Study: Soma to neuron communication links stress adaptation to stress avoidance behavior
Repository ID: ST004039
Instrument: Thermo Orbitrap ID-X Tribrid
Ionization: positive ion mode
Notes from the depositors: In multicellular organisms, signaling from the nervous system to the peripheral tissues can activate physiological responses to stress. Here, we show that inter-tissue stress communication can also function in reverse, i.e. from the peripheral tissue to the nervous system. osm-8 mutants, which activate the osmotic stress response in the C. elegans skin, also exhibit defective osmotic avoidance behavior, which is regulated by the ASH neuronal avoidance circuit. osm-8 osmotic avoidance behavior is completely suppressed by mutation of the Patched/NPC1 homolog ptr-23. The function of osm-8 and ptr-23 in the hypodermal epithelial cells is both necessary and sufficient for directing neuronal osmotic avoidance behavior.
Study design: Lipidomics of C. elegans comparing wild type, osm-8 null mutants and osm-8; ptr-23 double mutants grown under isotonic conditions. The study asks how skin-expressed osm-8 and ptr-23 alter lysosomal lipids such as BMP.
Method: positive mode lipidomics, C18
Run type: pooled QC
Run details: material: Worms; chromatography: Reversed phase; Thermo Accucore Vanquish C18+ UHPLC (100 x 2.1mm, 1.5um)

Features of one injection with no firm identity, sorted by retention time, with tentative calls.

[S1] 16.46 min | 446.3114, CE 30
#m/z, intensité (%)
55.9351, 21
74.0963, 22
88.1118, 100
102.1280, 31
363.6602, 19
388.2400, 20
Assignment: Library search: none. Tentative formulas, best first: C23H44NO7+ (score 0.60, explains 60%). Small ions: 102.1280 C6H16N+, 88.1118 C5H14N+, 74.0963 C4H12N+. The spectrum may be mixed.

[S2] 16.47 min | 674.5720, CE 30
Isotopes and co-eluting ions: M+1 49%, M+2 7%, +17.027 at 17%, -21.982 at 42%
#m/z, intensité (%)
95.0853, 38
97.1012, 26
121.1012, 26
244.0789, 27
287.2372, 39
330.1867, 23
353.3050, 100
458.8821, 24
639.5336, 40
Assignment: Best ion formula, uncertain: C42H76NO5+.
Fragment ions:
- 639.5336 C42H71O4+ loss of H2O + NH3
- 353.3050 C22H41O3+
- 287.2372 C20H31O+
- 121.1012 C9H13+
- 97.1012 C7H13+
- 95.0853 C7H11+

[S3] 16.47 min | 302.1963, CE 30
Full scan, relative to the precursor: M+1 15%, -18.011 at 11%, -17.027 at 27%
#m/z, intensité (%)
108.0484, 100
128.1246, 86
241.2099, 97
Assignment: Ion formula C15H28NO5+; adduct and structure open. This scan alone may not settle the call. Some main peaks are unassigned, so the spectrum may be mixed.
